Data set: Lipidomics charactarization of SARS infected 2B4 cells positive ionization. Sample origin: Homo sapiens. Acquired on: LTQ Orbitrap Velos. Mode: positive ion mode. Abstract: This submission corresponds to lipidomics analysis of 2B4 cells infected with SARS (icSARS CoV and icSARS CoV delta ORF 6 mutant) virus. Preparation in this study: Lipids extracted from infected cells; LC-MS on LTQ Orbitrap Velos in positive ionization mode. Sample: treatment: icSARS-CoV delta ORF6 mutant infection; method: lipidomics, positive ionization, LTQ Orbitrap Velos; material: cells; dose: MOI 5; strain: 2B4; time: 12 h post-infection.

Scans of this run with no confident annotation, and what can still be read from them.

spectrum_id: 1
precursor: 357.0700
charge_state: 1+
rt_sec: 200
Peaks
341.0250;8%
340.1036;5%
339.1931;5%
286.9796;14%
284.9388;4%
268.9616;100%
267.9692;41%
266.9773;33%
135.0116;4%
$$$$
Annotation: Reads as inorganic or metal-containing ion.

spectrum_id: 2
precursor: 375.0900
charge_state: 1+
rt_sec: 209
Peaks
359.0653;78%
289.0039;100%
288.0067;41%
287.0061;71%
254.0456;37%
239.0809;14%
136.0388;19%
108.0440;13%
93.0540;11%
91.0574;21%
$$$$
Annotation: By mass alone: 93.0540 C3H9O3+.

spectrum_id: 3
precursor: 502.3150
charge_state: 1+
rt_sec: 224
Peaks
494.0379;5%
490.7560;6%
485.2885;100% "C29H41O6+ (NH3 lost)"
484.1646;27%
466.1902;7%
416.9174;5%
415.0462;10%
366.8817;4%
361.2505;10% "C26H33O+ (C3H11NO5 lost)"
281.0612;10%
$$$$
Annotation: Ion formula probably C29H44NO6+.

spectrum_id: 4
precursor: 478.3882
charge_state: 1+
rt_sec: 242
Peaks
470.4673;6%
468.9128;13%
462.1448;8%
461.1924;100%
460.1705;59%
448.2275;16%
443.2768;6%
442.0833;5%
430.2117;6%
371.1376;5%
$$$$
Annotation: Ion formula probably C29H52NO4+. Some main peaks are unassigned, so the spectrum may be mixed.

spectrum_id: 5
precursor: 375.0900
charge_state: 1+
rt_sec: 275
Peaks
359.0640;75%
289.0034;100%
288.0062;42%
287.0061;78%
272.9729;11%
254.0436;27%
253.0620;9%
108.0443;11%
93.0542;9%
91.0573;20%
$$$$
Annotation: By mass alone: 108.0443 C6H6NO+, 93.0542 C3H9O3+.

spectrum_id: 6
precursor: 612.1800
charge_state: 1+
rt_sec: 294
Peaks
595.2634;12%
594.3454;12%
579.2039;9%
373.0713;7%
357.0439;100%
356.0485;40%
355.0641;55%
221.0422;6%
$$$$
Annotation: Reads as siloxane background ion. This scan alone may not settle the call.

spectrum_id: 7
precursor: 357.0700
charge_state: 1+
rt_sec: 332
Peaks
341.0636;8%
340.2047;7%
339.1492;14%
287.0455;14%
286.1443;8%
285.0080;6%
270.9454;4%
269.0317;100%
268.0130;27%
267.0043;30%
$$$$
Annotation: Formula candidates: C17H13N2O7+ 0.12.

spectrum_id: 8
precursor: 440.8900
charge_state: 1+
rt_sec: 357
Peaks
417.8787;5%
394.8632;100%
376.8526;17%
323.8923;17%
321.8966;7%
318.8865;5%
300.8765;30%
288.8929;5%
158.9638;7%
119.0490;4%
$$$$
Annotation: Reads as inorganic or metal-containing ion.

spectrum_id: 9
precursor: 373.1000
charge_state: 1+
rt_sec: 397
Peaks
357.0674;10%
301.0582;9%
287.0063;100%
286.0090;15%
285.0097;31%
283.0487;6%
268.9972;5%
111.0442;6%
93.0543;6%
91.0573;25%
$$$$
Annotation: By mass alone: 111.0442 C6H7O2+, 93.0543 C3H9O3+.

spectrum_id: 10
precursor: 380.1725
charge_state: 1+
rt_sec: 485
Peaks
363.1472;100% "C19H24ClN2O3+ (NH3 lost)"
362.3529;21%
281.0315;10%
$$$$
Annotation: Ion formula probably C19H27ClN3O3+.

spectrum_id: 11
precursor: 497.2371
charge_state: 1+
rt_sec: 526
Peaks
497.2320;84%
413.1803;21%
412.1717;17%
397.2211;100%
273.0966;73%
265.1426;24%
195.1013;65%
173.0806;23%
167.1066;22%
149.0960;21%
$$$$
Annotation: Formula candidates: C25H37O10+ 0.72. The first would be C25H36O10 as [M+H]+. Assuming C25H37O10+: assigned ions: 413.1803 C20H29O9+, 397.2211 C21H33O7+, 273.0966 C12H17O7+, 265.1426 C15H21O4+, 195.1013 C11H15O3+, 173.0806 C8H13O4+, 167.1066 C10H15O2+, 149.0960 C10H13O+.

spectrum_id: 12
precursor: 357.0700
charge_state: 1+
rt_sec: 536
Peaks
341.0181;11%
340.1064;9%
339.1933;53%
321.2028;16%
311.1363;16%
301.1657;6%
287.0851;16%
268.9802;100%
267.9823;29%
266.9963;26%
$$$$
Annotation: Ion formula probably C29H9+. Possibly formed in the source. Some main peaks are unassigned, so the spectrum may be mixed.

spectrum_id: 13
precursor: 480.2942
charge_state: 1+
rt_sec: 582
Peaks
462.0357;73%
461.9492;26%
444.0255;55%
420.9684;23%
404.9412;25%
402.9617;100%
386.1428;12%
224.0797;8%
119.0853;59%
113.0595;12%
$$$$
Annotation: By mass alone: 119.0853 C9H11+.

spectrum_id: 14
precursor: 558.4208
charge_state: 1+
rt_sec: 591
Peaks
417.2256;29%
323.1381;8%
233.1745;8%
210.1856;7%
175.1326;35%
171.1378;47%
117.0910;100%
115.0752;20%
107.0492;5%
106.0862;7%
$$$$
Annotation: By mass alone: 117.0910 C6H13O2+, 107.0492 C7H7O+, 106.0862 C4H12NO2+.

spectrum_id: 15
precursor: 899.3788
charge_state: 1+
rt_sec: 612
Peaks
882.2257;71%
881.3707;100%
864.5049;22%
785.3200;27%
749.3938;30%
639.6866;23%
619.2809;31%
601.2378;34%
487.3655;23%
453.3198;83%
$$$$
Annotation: Mass differences fit H2O to 881.3707.

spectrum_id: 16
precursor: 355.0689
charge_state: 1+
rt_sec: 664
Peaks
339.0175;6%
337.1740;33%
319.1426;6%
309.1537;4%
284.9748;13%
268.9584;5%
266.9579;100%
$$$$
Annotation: Reads as siloxane background ion. This scan alone may not settle the call.

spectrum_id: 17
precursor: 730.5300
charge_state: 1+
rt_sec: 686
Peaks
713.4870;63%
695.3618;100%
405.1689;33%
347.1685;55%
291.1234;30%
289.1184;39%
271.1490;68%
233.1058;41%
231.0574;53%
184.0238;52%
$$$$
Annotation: Ion formula probably C36H76NO13+. This scan alone may not settle the call.

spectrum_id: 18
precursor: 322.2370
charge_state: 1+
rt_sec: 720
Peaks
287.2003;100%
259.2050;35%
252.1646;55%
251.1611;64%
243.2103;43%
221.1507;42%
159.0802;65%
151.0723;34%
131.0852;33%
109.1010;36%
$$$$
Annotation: Mass differences fit H2O + NH3 to 287.2003. By mass alone: 131.0852 C10H11+, 109.1010 C8H13+.

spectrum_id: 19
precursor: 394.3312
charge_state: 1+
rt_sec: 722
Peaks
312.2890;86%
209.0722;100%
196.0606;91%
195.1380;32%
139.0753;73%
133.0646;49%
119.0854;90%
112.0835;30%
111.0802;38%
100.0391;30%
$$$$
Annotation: Ion formula probably C24H44NO3+.

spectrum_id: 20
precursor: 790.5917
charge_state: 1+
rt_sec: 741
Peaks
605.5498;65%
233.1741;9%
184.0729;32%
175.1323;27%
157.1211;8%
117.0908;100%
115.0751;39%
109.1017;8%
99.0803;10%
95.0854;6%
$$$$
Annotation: By mass alone: 109.1017 C8H13+, 99.0803 C6H11O+, 95.0854 C7H11+.

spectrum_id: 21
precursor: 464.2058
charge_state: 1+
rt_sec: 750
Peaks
447.1808;100% "C27H27O6+ (NH3 lost)"
446.1485;46%
442.7935;17%
429.3655;7%
428.3094;6%
418.1988;6% "C26H28NO4+ (CH2O2 lost)"
408.1562;12% "C24H24O6+•"
387.1951;11% "C26H27O3+ (CH3NO3 lost)"
385.1540;6%
317.1902;6% "C23H25O+ (C4H5NO5 lost)"
$$$$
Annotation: Ion formula probably C27H30NO6+.

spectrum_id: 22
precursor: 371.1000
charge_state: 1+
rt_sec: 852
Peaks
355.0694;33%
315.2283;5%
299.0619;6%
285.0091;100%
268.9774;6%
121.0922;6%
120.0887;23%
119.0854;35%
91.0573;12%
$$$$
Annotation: Reads as siloxane background ion. This scan alone may not settle the call.

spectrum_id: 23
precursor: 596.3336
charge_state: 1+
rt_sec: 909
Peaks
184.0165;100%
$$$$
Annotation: Formula candidates: C31H51NO8P+ 0.12.

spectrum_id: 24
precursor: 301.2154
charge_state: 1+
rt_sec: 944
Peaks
283.1532;23%
255.1747;100% "C18H23O+ (C2H6O lost)"
173.0890;34%
$$$$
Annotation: Ion formula probably C20H29O2+.

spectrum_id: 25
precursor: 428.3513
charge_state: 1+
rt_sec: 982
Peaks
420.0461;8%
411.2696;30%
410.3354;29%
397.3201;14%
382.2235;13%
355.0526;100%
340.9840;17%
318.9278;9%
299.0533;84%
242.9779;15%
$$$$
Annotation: Ion formula probably C28H46NO2+. Some main peaks are unassigned, so the spectrum may be mixed.

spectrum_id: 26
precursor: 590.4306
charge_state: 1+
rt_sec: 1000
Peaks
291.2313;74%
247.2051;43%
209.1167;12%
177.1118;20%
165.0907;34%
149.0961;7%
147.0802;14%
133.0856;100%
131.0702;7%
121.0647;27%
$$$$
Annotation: Formula candidates: C35H61NO4P+ 0.09. By mass alone: 149.0961 C10H13O+, 131.0702 C6H11O3+, 121.0647 C8H9O+.

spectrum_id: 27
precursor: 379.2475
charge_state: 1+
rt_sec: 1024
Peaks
379.2471;52% "C22H35O5+ (precursor)"
323.1849;66% "C18H27O5+ (C4H8 lost)"
267.1221;5% "C14H19O5+ (C8H16 lost)"
219.1740;100% "C15H23O+ (C7H12O4 lost)"
163.1115;4% "C11H15O+"
161.0805;9% "C7H13O4+"
$$$$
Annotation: Ion formula probably C22H35O5+.
Possible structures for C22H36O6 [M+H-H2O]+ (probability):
CC(C)(C)c1cc(CCC(=O)OCC(CO)(CO)CO)cc(C(C)(C)C)c1O (30%)
none of these (70%)

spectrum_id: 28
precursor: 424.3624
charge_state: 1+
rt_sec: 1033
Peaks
239.1484;81% "C10H23O6+ (C12H27N lost)"
195.1217;9% "C8H19O5+"
177.1117;16%
151.0960;12% "C6H15O4+"
133.0856;100%
$$$$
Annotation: [M+NH4]+ of C22H46O6; probably Laureth-5, CCCCCCCCCCCCOCCOCCOCCOCCOCCO or a near isomer. Likely class: Organooxygen compounds.
Possible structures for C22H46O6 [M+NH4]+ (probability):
Laureth-5, CCCCCCCCCCCCOCCOCCOCCOCCOCCO (44%)
CCCCCCCCCCC(C)OCCOCCOCCOCCOCCO (17%)
CCCCCCCCCC(CC)OCCOCCOCCOCCOCCO (4%)
CCCCCCCC(CCCC)OCCOCCOCCOCCOCCO (3%)
none of these (32%)

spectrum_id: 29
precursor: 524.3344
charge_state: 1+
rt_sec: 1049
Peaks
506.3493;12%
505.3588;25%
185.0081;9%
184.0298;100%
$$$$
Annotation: Formula candidates: C25H51NO8P+ 0.23.

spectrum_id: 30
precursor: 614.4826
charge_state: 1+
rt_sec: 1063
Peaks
415.2521;5% "C18H39O10+ (C13H29N lost)"
200.2370;13% "C13H30N+"
177.1118;22% "C8H17O4+"
133.0857;100% "C6H13O3+"
119.0853;5% "C9H11+"
$$$$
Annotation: Ion C31H68NO10+, likely [M+NH4]+ of C31H64O10; structure open.
Possible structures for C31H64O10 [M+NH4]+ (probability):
CCCCCCCCCCCCCOCCOCCOCCOCCOCCOCCOCCOCCOCCO (41%)
CC(C)CCCCCCCCCCOCCOCCOCCOCCOCCOCCOCCOCCOCCO (10%)
CCCCCCCCCCC(C)COCCOCCOCCOCCOCCOCCOCCOCCOCCO (4%)
none of these (45%)

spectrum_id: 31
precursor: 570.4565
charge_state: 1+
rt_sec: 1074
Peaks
184.0730;7%
177.1118;14% "C8H17O4+"
135.0802;7% "C9H11O+"
133.0857;100% "C6H13O3+"
103.0388;9% "C4H7O3+"
$$$$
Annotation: Ion C29H64NO9+, likely [M+NH4]+ of C29H60O9; structure open.
Possible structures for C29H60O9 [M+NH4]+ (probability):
CCCCCCCCCCCC(C)OCCOCCOCCOCCOCCOCCOCCOCCO (27%)
CCCCCCCCCCCCCOCCOCCOCCOCCOCCOCCOCCOCCO (18%)
none of these (55%)

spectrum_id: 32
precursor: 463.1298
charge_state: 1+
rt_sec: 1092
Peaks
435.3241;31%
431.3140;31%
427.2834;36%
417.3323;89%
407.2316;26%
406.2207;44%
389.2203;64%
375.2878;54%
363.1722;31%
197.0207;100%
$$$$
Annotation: No confident match or formula.

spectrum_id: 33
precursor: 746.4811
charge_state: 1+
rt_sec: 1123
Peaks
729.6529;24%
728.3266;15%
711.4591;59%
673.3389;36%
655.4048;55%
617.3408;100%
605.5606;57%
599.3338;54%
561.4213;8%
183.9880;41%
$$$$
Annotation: Ion formula probably C42H68NO10+. Some main peaks are unassigned, so the spectrum may be mixed.

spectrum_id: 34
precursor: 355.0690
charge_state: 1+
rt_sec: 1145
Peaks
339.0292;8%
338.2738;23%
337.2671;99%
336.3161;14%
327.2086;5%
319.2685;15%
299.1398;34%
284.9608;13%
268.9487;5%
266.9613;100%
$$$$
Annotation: Reads as siloxane background ion. This scan alone may not settle the call.
